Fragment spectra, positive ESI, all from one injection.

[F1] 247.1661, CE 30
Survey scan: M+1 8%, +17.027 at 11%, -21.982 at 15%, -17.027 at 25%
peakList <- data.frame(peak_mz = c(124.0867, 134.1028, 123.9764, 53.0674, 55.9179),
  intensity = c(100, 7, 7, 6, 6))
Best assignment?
The ion at 124.0867 would be the monomer if this is a proton-bound dimer. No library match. Candidate ion formulas, none certain: C12H19N6+ (49% of fragment height). Low-mass fragments fit 124.0867 C6H10N3+. Eluted at 129 s.

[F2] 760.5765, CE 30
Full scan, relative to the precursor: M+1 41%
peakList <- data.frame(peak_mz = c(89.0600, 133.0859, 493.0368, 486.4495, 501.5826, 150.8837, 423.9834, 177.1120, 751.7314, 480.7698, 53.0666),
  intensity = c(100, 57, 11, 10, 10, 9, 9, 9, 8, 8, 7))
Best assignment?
Ion formula probably C38H82NO13+. A better scan would help confirm this. Confidence 0.73. Eluted at 131 s.
Possible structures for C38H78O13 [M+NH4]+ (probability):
- CCCCCCCCCCCCCCOCCOCCOCCOCCOCCOCCOCCOCCOCCOCCOCCOCCO (0.24)
- none of these (0.76)

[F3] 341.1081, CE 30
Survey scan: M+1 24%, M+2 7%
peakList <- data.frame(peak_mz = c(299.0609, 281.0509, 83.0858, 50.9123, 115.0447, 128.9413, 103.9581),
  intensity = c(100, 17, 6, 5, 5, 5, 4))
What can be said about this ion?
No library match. No confident formula. Mass differences fit C3H6 to 299.0609. Low-mass fragments fit 83.0858 C6H11+. Eluted at 131 s.

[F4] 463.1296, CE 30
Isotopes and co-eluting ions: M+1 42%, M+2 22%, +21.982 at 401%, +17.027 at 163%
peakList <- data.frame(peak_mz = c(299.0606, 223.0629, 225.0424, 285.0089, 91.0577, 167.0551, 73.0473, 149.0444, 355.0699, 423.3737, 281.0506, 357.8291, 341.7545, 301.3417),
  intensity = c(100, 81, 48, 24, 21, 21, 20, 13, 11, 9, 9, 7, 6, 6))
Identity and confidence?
Ion formula probably C23H22F3N2O3S+. Confidence 0.90. Eluted at 133 s.

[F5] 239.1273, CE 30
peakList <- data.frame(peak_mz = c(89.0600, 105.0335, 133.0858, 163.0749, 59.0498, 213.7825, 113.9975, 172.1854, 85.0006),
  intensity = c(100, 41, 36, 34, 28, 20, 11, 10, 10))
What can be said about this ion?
Ion formula probably C13H19O4+. The call may need more than this one scan. Confidence 0.84. The spectrum may be mixed. Eluted at 134 s.

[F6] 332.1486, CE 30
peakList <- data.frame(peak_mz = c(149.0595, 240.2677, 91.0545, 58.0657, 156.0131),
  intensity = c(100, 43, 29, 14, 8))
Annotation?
Ion formula probably C18H22NO5+. Confidence 0.70. The spectrum may be mixed. Eluted at 130 s.

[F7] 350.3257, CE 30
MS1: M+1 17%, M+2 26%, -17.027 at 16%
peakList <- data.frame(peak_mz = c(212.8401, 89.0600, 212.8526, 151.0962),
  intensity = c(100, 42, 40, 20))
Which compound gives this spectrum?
Ion formula probably C19H44NO4+. Some main peaks are unassigned, so the spectrum may be mixed. Eluted at 129 s.

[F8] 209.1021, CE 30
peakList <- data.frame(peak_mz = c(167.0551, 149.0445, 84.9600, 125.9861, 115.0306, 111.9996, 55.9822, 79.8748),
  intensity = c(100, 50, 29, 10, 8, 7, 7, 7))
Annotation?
Ion formula probably C8H17O6+. Confidence 0.56. Eluted at 128 s.
Possible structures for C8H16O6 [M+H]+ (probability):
- propan-2-yl (2S,3R,4R)-2,3,4,5-tetrahydroxypentanoate, CC(C)OC(=O)C(O)C(O)C(O)CO (0.19)
- none of these (0.81)

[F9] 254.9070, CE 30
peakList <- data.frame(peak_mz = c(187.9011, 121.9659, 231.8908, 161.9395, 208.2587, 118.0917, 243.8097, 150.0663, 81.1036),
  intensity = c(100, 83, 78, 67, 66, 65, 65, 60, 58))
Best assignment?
Reads as inorganic or metal-containing ion. A better scan would help confirm this. Confidence 0.78. Eluted at 134 s.

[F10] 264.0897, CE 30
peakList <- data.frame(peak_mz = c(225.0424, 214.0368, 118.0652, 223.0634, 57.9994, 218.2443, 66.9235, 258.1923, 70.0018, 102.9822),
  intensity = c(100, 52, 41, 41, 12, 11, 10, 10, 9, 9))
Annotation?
Reads as siloxane background ion. A better scan would help confirm this. Confidence 0.93. The spectrum may be mixed. Eluted at 131 s.

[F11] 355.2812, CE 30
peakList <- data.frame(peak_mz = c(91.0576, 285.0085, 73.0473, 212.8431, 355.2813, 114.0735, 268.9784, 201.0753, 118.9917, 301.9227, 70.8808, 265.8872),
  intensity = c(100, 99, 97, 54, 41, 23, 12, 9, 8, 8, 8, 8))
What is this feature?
Reads as siloxane background ion. Confidence 0.95. The spectrum may be mixed. Eluted at 132 s.

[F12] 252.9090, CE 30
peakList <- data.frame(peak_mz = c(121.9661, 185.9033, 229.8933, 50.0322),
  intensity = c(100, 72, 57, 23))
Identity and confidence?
Reads as inorganic or metal-containing ion. Confidence 0.80. Eluted at 134 s.

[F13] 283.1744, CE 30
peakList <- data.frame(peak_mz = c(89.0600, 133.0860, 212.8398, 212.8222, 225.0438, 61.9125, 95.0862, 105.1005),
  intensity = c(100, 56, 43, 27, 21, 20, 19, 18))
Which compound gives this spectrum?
Tentatively Hexaethylene glycol, OCCOCCOCCOCCOCCOCCO (C12H26O7, [M+H]+). Confidence 0.64. The spectrum may be mixed. Eluted at 129 s.
Possible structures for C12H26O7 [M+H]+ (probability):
- Hexaethylene glycol, OCCOCCOCCOCCOCCOCCO (0.64)
- none of these (0.36)

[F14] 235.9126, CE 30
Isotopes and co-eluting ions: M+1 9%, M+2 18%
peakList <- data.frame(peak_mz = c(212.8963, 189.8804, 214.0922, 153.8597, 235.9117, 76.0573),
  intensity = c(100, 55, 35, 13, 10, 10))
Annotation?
Reads as inorganic or metal-containing ion. Confidence 0.65. Eluted at 133 s.

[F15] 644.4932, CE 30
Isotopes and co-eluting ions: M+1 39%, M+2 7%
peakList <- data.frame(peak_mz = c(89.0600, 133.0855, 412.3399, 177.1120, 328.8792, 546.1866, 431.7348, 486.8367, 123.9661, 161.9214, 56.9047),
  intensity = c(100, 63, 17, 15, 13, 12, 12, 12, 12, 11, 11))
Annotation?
Likely formula C32H66O11 ([M+NH4]+, ion C32H70NO11+). Class: Organooxygen compounds. A better scan would help confirm this. Confidence 0.84. Eluted at 132 s.
Possible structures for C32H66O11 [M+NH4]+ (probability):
- CCCCCCCCCCCCOCCOCCOCCOCCOCCOCCOCCOCCOCCOCCO (0.30)
- CC(C)CC(C)CC(CC(C)C)OCCOCCOCCOCCOCCOCCOCCOCCOCCOCCO (0.05)
- CCCCCCCCCCC(C)OCCOCCOCCOCCOCCOCCOCCOCCOCCOCCO (in silico) (0.03)
- none of these (0.62)

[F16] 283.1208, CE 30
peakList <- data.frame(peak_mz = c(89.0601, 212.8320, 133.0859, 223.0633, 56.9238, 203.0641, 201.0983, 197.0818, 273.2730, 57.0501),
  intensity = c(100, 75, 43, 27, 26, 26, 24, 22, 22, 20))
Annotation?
Reads as siloxane background ion. A better scan would help confirm this. Confidence 0.93. The spectrum may be mixed. Eluted at 132 s.

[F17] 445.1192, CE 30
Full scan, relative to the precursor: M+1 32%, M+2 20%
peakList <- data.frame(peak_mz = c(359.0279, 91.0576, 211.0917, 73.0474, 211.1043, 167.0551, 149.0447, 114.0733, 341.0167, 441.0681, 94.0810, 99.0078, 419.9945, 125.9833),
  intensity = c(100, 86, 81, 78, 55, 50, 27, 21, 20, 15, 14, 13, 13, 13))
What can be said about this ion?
Composition C20H26KN2O5S+; not identified further. Eluted at 130 s.

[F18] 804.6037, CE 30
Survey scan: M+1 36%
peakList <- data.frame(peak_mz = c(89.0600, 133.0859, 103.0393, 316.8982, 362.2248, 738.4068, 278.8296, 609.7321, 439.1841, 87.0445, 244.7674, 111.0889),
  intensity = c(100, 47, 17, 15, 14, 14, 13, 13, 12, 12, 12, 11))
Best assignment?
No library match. No confident formula. Low-mass fragments fit 133.0859 C6H13O3+, 103.0393 C4H7O3+, 89.0600 C4H9O2+, 87.0445 C4H7O2+. Commonly read as 133.0859 (polyethylene glycol unit), 89.0600 (polyethylene glycol unit), though other structures fit. Eluted at 133 s.

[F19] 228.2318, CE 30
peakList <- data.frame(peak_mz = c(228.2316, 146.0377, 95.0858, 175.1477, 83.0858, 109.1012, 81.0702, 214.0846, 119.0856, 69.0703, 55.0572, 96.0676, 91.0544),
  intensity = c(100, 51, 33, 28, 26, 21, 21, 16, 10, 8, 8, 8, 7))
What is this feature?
Ion formula probably C14H30NO+. The spectrum may be mixed. Eluted at 133 s.

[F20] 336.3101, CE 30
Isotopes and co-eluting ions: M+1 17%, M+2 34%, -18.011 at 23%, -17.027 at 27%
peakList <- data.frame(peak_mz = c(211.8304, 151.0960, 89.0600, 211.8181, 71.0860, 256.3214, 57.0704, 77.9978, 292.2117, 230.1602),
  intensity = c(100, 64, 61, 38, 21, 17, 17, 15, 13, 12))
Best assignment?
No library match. No confident formula. Low-mass fragments fit 89.0600 C4H9O2+, 71.0860 C5H11+, 57.0704 C4H9+. Commonly read as 89.0600 (polyethylene glycol unit), though other structures fit. Eluted at 129 s.

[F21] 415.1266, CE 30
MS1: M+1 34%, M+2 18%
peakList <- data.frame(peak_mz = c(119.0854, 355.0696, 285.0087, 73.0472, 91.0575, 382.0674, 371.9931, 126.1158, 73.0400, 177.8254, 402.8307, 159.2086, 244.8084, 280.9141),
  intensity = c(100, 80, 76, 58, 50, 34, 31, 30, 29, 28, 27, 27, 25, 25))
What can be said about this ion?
Reads as siloxane background ion. A better scan would help confirm this. Confidence 0.93. Eluted at 133 s.

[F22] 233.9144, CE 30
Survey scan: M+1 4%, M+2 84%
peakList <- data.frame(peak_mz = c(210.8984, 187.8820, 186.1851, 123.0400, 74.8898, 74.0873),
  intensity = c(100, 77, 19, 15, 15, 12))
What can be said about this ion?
Reads as inorganic or metal-containing ion. A better scan would help confirm this. Confidence 0.78. Eluted at 134 s.

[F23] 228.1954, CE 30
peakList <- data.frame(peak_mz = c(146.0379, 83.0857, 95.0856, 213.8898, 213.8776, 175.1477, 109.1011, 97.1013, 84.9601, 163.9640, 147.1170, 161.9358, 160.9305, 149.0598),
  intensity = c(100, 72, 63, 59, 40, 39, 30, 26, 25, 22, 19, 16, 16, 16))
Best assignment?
Ion formula probably C13H26NO2+. The spectrum may be mixed. Eluted at 133 s.

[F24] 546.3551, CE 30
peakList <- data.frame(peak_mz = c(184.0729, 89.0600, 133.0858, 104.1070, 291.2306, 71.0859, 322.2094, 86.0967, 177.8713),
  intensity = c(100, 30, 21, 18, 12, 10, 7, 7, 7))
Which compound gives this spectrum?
Likely formula C28H52NO7P ([M+H]+, ion C28H53NO7P+). Confidence 0.72. The spectrum may be mixed. Eluted at 132 s.

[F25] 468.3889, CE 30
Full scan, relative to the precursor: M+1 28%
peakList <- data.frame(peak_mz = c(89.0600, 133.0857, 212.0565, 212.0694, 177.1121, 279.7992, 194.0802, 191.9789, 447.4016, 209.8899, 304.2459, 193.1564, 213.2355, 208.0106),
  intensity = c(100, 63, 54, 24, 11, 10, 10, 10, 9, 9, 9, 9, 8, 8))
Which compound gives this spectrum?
Ion formula probably C24H54NO7+. The call may need more than this one scan. Confidence 0.82. Eluted at 132 s.
Possible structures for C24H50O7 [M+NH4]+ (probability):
- CCCCCCCCCCOCC(C)OCC(C)OCCOCCOCCOCCO (in silico) (0.11)
- none of these (0.89)

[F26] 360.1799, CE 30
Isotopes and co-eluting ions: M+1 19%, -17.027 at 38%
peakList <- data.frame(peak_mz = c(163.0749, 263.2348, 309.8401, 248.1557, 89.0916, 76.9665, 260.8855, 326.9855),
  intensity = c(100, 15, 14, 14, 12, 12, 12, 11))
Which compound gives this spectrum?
Ion formula probably C20H26NO5+. Confidence 0.59. Eluted at 132 s.

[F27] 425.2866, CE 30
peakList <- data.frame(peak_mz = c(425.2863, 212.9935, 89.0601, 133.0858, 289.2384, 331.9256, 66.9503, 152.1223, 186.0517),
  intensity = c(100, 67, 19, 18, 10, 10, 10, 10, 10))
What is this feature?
Ion formula probably C22H42NaO6+. The spectrum may be mixed. Eluted at 131 s.

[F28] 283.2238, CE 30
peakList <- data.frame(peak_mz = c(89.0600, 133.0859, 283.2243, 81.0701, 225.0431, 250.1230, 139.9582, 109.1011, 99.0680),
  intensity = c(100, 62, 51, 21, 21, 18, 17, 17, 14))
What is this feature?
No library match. No confident formula. Low-mass fragments fit 133.0859 C6H13O3+, 89.0600 C4H9O2+, 81.0701 C6H9+. Commonly read as 133.0859 (polyethylene glycol unit), 89.0600 (polyethylene glycol unit), though other structures fit. The spectrum may be mixed. Eluted at 129 s.

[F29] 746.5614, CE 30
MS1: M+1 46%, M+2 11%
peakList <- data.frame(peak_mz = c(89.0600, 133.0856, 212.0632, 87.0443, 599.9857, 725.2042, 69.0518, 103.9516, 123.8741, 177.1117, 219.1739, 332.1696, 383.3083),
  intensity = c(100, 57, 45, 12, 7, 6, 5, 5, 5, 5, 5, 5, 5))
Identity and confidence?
Tentatively CCCCCCCCCCCCCOCCOCCOCCOCCOCCOCCOCCOCCOCCOCCOCCOCCO or a related isomer (C37H76O13, [M+NH4]+). Class: Organooxygen compounds. Confidence 0.51. Eluted at 130 s.
Possible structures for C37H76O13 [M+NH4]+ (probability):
- CCCCCCCCCCCCCOCCOCCOCCOCCOCCOCCOCCOCCOCCOCCOCCOCCO (0.39)
- CC(C)CCCCCCCCCCOCCOCCOCCOCCOCCOCCOCCOCCOCCOCCOCCOCCO (0.04)
- none of these (0.57)

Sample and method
Acquired on: Thermo Q Exactive HF-X Orbitrap
Sample: method: reversed phase C30, polarity switching; run type: pooled QC; chromatography: Reversed phase; Thermo Accucore C30 (150 x 2.1 mm, 2.6 µm); sample source: Plasma VLDL Fraction; sec fraction: QC Pool; material: Blood (plasma)
Data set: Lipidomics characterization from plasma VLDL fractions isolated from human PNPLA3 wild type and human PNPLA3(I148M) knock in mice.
